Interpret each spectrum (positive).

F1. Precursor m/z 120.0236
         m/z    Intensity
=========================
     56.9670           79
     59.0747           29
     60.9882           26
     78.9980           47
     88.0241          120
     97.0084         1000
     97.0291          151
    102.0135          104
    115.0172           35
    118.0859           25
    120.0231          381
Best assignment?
Precursor loses H2O to 102.0135. No formula scored well. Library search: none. It comes off at 1.6 min.

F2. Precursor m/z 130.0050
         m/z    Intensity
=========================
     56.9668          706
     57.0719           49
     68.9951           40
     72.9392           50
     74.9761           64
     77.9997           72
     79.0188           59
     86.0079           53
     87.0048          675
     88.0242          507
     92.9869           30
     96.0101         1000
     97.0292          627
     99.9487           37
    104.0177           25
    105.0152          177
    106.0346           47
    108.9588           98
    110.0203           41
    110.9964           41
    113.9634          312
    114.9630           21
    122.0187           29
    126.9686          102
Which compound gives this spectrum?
By mass alone: 79.0188 C5H3O+. No formula scored well. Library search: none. It comes off at 1.9 min.

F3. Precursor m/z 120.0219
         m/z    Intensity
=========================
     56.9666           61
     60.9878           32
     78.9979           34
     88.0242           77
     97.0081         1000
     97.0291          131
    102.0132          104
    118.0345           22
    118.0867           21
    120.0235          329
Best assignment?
Precursor loses H2O to 102.0132. No formula scored well. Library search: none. It comes off at 1.9 min.

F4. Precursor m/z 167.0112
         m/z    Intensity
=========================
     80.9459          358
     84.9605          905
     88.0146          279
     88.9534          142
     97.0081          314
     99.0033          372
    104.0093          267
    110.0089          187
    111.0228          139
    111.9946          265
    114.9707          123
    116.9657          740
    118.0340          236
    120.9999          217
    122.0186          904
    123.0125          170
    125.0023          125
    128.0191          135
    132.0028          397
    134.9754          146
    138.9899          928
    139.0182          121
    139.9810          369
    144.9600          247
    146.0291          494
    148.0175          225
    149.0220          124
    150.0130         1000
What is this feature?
Best ion formula, uncertain: C11H3O2+. Possibly formed in the source. Much of the strong signal is not assigned to this ion. It comes off at 2.0 min.

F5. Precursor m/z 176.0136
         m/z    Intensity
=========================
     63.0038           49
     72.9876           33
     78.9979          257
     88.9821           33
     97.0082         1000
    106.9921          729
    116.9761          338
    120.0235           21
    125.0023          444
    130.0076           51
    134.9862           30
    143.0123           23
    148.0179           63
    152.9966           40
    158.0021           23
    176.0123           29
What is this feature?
Probably not a sample metabolite as such: calcium adduct ion, CaC8H8O2+. (p = 0.65). It comes off at 5.3 min.

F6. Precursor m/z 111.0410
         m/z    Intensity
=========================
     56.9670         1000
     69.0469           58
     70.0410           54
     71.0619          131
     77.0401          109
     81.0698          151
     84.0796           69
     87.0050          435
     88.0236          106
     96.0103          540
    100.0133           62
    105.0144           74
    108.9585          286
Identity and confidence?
No formula scored well. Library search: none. It comes off at 5.8 min.

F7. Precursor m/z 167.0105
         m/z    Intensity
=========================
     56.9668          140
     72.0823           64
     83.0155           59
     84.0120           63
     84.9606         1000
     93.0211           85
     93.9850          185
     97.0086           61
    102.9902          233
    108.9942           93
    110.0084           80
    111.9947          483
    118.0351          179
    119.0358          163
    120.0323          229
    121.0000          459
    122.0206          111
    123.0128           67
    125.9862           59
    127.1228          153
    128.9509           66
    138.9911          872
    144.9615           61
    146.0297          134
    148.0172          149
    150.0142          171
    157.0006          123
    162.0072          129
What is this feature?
Reads as metal adduct ion. (p = 0.50). It comes off at 6.3 min.

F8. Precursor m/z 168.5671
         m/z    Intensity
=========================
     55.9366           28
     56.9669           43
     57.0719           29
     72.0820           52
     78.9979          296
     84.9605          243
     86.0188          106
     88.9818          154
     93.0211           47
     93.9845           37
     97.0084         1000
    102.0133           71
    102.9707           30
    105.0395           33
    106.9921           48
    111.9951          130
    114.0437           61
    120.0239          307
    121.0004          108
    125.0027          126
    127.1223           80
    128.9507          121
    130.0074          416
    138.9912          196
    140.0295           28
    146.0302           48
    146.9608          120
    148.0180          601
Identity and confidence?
No formula scored well. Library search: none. It comes off at 6.9 min.

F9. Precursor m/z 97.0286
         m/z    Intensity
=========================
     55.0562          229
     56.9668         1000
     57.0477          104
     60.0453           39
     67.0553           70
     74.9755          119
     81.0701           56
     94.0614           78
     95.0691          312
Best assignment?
No formula scored well. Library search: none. It comes off at 8.1 min.

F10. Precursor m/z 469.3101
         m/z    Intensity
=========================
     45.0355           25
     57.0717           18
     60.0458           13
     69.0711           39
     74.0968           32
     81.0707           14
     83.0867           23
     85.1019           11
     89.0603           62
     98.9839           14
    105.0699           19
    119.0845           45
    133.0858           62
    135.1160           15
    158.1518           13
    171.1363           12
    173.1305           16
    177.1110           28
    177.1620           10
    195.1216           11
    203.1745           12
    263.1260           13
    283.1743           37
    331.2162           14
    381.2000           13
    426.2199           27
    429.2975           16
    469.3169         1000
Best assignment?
By mass alone: 105.0699 C8H9+, 89.0603 C4H9O2+, 85.1019 C6H13+, 83.0867 C6H11+, 81.0707 C6H9+, 74.0968 C4H12N+, 69.0711 C5H9+. No formula scored well. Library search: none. It comes off at 9.9 min.

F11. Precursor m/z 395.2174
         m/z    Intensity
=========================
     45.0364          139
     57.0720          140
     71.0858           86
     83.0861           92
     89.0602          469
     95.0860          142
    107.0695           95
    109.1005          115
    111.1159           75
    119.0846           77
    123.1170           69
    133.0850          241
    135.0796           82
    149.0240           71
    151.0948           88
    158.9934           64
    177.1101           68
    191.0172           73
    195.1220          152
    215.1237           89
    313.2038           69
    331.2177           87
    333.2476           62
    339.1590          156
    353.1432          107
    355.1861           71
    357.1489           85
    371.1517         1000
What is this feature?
Precursor loses C4H8 to 339.1590. By mass alone: 123.1170 C9H15+, 111.1159 C8H15+, 107.0695 C4H11O3+, 95.0860 C7H11+, 89.0602 C4H9O2+, 83.0861 C6H11+, 71.0858 C5H11+. No formula scored well. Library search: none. It comes off at 10.0 min.

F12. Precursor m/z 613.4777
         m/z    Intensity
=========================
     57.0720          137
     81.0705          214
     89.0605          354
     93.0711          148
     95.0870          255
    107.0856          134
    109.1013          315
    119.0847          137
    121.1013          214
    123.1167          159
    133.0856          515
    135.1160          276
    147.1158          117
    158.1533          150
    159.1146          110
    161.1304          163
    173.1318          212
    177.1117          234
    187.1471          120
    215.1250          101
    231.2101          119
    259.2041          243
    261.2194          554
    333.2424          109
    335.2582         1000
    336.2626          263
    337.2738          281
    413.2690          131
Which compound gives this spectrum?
Likely formula C39H64O5 ([M+H]+, ion C39H65O5+). Class: Glycerolipids. (p = 0.98). It comes off at 11.0 min.
Peaks:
  81.0705 = C6H9+
  93.0711 = C7H9+
  107.0856 = C8H11+
  109.1013 = C8H13+
  119.0847 = C9H11+
  121.1013 = C9H13+
  123.1167 = C9H15+
  135.1160 = C10H15+
  147.1158 = C11H15+
  173.1318 = C13H17+
  187.1471 = C14H19+
  231.2101 = C17H27+
  259.2041 = C18H27O+
  261.2194 = C18H29O+
  333.2424 = C21H33O3+
  335.2582 = C21H35O3+
  337.2738 = C21H37O3+
  413.2690 = C26H37O4+

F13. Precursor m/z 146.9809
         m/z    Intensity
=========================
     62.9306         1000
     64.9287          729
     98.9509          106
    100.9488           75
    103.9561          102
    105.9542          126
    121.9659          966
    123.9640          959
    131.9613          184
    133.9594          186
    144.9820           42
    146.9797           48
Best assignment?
Reads as inorganic or metal-containing ion. (p = 0.80). It comes off at 14.2 min.

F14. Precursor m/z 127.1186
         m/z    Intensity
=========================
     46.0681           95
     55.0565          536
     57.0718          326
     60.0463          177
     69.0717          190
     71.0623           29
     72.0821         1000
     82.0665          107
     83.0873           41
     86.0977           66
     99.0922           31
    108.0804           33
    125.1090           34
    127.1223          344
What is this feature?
No formula scored well. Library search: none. It comes off at 14.5 min.

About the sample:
Species: Taonia atomaria
Acquired on: LCMS-qTOF
Preparation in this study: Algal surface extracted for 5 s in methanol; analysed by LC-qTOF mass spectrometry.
Run details: material: algal surface extract; extract: methanol, 5 s surface dip
Project: Taonia atomaria EMPREINTES project
